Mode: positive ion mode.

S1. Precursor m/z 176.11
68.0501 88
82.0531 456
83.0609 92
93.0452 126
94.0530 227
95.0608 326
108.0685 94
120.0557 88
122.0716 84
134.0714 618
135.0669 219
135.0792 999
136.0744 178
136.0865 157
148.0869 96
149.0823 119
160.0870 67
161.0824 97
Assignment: Unknown. It comes off at 9.2 min.

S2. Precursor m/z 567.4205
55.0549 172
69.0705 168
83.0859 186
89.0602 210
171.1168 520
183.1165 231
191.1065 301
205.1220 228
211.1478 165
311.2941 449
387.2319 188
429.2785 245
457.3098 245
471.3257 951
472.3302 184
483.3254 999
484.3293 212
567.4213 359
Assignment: Low-mass fragments fit 171.1168 C13H15+, 89.0602 C4H9O2+, 83.0859 C6H11+, 69.0705 C5H9+, 55.0549 C4H7+. It comes off at 9.2 min.

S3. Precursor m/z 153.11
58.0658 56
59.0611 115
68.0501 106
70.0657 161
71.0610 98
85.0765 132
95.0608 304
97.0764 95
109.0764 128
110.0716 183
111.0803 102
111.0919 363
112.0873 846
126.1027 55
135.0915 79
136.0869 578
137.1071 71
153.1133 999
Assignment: Low-mass fragments fit 85.0765 C4H9N2+, 71.0610 C3H7N2+, 70.0657 C4H8N+, 59.0611 C2H7N2+, 58.0658 C3H8N+. It comes off at 9.2 min.

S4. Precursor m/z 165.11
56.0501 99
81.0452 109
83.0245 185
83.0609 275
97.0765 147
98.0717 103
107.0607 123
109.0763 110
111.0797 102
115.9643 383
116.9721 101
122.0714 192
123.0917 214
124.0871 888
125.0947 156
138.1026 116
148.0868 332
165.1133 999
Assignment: Low-mass fragments fit 97.0765 C5H9N2+, 83.0609 C4H7N2+, 56.0501 C3H6N+. It comes off at 9.2 min.

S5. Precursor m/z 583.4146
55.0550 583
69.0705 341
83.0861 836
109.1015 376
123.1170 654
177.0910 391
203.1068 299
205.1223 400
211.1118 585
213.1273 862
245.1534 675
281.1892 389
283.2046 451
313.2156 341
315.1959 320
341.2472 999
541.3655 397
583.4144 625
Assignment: Low-mass fragments fit 109.1015 C8H13+, 83.0861 C6H11+, 69.0705 C5H9+, 55.0550 C4H7+. It comes off at 9.2 min.

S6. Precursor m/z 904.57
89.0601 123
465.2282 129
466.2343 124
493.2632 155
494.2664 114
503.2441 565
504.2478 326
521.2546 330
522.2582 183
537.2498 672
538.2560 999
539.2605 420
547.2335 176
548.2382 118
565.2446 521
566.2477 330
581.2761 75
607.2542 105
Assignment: [M+H]+ of C55H74N4O7; a weak lead is C=Cc1c(C)c2cc3nc(c4c5nc(cc6[nH]c(cc1[nH]2)c(C)c6CC)C(C)=C5C(=O)OC4(O)C(=O)OC)C(CCC(=O)OCC=C(C)CCCC(C)CCCC(C)CCCC(C)C)C3C or something close to it. The selected precursor is its M+1 isotope peak. Confidence 0.51. It comes off at 9.2 min.

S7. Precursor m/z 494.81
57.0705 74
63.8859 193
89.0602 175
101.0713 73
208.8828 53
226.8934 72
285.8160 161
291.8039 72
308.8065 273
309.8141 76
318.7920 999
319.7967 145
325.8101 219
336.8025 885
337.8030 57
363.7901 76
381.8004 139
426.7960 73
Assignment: Reads as inorganic or metal-containing ion. Confidence 0.80. It comes off at 9.2 min.

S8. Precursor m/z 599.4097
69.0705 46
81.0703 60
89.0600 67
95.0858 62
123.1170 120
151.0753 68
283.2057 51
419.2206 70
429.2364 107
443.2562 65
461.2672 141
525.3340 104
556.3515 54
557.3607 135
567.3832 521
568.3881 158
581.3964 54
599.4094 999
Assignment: Low-mass fragments fit 95.0858 C7H11+, 89.0600 C4H9O2+, 81.0703 C6H9+, 69.0705 C5H9+. It comes off at 9.2 min.

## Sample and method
Source: Euphorbiaceae
MS platform: Q-Exactive Plus
Study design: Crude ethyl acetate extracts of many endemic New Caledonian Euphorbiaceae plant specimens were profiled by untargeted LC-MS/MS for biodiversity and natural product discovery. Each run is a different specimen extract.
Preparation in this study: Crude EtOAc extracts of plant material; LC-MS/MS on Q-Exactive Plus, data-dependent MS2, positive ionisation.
Extract: ethyl acetate
Method: Q-Exactive Plus, ddMS2, positive mode
Material: plant crude extract
Setting: New Caledonia
Dataset: New Caledonian Euphorbiaceae part2
